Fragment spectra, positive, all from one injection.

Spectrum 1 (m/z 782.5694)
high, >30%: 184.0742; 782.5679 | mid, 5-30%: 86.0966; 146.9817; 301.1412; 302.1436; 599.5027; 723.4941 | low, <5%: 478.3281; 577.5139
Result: Ion formula probably C42H82NNaO8P+. Observed at 15.8 min.
Assigned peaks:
- 782.5679 C42H82NNaO8P+ (precursor)
- 723.4941 C39H73NaO8P+ (C3H9N lost)
- 478.3281 C22H50NNaO6P+
- 146.9817 C2H5NaO4P+
- 86.0966 C5H12N+

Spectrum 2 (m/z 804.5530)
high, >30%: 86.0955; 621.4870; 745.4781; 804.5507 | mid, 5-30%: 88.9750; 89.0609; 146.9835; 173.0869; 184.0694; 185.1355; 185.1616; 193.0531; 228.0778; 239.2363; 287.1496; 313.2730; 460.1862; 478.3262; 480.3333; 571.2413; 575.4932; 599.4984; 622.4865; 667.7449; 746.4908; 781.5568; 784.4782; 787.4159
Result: Likely formula C44H80NO8P ([M+Na]+, ion C44H80NNaO8P+). Likely class: Glycerophospholipids. Observed at 15.9 min.
Assigned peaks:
- 804.5507 C44H80NNaO8P+ (precursor)
- 746.4908 C41H72NaO8P+•
- 745.4781 C41H71NaO8P+ (C3H9N lost)
- 478.3262 C22H50NNaO6P+
- 228.0778 C14H12O3+•

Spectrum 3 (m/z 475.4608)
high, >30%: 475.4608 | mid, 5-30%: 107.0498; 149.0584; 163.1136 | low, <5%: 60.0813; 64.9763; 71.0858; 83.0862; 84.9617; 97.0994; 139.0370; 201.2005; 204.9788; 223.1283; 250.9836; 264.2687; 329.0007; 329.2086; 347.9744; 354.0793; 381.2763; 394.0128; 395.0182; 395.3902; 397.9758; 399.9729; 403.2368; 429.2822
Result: Ion formula probably C29H60N2NaO+. This ion alone may not settle the call. Observed at 15.9 min.

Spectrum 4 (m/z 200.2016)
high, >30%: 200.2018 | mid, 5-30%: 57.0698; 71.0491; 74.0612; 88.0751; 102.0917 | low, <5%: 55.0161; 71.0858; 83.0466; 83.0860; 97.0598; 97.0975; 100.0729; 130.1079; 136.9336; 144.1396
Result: Likely formula C12H25NO ([M+H]+, ion C12H26NO+). This scan alone may not settle the call. Observed at 15.9 min.
Assigned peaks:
- 200.2018 C12H26NO+ (precursor)
- 144.1396 C8H18NO+ (C4H8 lost)
- 102.0917 C5H12NO+ (C7H14 lost)
- 88.0751 C4H10NO+
- 83.0860 C6H11+
- 74.0612 C3H8NO+
- 71.0858 C5H11+
- 71.0491 C4H7O+
- 57.0698 C4H9+

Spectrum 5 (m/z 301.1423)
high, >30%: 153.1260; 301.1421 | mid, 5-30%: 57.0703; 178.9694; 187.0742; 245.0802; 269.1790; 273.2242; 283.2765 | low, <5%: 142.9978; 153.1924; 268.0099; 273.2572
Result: Likely formula C16H22O4 ([M+Na]+, ion C16H22NaO4+). Observed at 16.0 min.
Chance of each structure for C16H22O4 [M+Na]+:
- Dibutyl phthalate, CCCCOC(=O)c1ccccc1C(=O)OCCCC (0.33)
- Diisobutyl phthalate, CC(C)COC(=O)c1ccccc1C(=O)OCC(C)C (0.12)
- none of these (0.55)
Assigned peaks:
- 301.1421 C16H22NaO4+ (precursor)
- 245.0802 C12H14NaO4+ (C4H8 lost)
- 187.0742 C10H12NaO2+
- 153.1260 C8H18NaO+
- 57.0703 C4H9+

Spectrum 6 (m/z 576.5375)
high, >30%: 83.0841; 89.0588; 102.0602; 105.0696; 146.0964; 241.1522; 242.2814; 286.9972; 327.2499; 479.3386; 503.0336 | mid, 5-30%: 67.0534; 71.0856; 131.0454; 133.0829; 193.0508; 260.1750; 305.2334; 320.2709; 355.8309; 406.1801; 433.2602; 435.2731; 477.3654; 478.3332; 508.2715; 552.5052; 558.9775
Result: Unknown. Observed at 16.0 min.

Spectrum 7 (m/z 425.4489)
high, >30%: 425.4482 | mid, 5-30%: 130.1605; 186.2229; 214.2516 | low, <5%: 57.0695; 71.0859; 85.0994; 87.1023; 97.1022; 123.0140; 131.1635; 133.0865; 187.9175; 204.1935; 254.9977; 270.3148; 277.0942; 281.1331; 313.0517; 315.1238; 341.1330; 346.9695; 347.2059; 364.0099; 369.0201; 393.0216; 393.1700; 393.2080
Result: Ion formula probably C27H57N2O+. Observed at 16.0 min.

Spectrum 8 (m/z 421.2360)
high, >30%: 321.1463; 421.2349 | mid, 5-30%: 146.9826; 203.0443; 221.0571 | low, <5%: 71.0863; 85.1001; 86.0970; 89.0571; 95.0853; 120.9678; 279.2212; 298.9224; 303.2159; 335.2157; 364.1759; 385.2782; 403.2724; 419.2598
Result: Composition C18H39NaO7P+; not identified further. This scan alone may not settle the call. Observed at 16.1 min.

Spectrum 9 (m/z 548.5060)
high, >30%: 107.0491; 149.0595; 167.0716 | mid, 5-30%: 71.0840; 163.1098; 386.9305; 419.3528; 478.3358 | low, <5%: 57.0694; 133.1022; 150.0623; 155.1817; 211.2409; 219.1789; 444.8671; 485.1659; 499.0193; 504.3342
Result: Likely Irganox 1076, CCCCCCCCCCCCCCCCCCOC(=O)CCc1cc(C(C)(C)C)c(O)c(C(C)(C)C)c1 or a close isomer (C35H62O3, [M+NH4]+). Likely class: Fatty Acyls. Observed at 16.1 min.
Chance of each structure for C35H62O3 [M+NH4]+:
- Irganox 1076, CCCCCCCCCCCCCCCCCCOC(=O)CCc1cc(C(C)(C)C)c(O)c(C(C)(C)C)c1 (0.80)
- none of these (0.20)
Assigned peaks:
- 419.3528 C27H47O3+
- 167.0716 C9H11O3+
- 149.0595 C9H9O2+
- 107.0491 C7H7O+
- 57.0694 C4H9+

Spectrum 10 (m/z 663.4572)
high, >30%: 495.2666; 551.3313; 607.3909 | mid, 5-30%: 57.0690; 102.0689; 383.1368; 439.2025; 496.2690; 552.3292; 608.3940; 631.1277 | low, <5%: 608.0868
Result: Ion formula probably C42H64O4P+. The call may need more than this one scan. Observed at 16.2 min.
Assigned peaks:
- 607.3909 C38H56O4P+ (C4H8 lost)
- 551.3313 C34H48O4P+
- 495.2666 C30H40O4P+

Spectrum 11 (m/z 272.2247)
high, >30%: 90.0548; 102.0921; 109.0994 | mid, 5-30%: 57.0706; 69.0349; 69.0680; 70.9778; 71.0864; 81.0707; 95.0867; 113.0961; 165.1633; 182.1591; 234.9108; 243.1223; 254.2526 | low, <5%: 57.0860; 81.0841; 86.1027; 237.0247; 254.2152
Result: No annotation. Observed at 16.2 min.

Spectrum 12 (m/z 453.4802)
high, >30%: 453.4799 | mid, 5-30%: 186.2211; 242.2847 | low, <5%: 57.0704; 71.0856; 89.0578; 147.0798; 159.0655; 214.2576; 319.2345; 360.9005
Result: No confident match or formula. Observed at 16.2 min.

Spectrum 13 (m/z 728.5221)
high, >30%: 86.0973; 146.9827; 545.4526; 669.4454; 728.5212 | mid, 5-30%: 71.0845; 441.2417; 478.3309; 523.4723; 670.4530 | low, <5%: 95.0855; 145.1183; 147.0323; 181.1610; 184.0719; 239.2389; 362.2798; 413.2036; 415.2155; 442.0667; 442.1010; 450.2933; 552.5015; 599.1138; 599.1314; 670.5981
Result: Ion formula probably C38H76NNaO8P+. Observed at 16.2 min.

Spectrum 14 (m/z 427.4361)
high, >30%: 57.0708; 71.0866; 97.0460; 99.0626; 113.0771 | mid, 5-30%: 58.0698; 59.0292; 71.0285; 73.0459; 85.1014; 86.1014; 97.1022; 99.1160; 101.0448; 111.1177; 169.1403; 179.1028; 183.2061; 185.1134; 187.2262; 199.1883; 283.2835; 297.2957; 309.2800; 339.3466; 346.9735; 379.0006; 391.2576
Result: Not annotated. Observed at 16.2 min.

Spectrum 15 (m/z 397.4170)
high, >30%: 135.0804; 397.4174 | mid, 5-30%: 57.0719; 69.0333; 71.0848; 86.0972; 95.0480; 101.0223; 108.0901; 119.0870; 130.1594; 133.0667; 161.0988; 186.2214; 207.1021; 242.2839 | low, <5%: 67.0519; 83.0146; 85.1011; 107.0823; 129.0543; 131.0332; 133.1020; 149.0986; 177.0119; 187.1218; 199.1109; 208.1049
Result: Likely formula C25H52N2O ([M+H]+, ion C25H53N2O+). Observed at 16.2 min.

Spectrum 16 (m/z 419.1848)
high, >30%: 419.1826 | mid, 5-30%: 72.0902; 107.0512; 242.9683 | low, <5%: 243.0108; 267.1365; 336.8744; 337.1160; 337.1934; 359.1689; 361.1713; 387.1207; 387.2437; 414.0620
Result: Composition C24H28NaO5+; not identified further. This ion alone may not settle the call. Observed at 16.2 min.

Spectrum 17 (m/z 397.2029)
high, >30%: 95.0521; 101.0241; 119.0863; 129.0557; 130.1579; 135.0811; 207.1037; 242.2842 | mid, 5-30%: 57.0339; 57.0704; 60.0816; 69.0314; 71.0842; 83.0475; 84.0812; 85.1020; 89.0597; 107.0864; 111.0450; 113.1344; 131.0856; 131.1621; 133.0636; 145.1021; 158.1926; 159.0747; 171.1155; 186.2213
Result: Unknown. Observed at 16.2 min.

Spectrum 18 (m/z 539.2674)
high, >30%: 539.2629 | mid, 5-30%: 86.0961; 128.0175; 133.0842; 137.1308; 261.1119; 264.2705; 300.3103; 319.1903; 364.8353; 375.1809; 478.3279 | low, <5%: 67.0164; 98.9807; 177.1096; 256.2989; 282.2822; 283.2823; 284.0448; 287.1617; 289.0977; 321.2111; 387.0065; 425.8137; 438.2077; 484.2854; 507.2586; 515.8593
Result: Unknown. Observed at 16.3 min.

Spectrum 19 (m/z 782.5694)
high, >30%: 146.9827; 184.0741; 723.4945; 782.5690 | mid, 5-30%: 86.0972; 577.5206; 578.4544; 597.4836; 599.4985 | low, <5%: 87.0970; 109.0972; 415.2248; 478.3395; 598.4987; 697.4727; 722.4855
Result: Ion formula probably C42H82NNaO8P+. Observed at 16.3 min.
Assigned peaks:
- 782.5690 C42H82NNaO8P+ (precursor)
- 723.4945 C39H73NaO8P+ (C3H9N lost)
- 578.4544 C31H65NO6P+
- 146.9827 C2H5NaO4P+
- 86.0972 C5H12N+

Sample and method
Organism or sample type: Mus musculus
Acquired on: 6545 Q-TOF LC/MS
Study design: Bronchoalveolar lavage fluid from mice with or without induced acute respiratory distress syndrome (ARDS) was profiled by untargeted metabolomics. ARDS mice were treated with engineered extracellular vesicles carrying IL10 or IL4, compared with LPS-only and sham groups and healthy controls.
Extract: chloroform-methanol-water (1:3:1)
Latitude and longitude as deposited: 40.00 N, 83.02 W
Material: bronchoalveolar lavage fluid
Health: ARDS model
Treatment: sham (no EV treatment)
Project: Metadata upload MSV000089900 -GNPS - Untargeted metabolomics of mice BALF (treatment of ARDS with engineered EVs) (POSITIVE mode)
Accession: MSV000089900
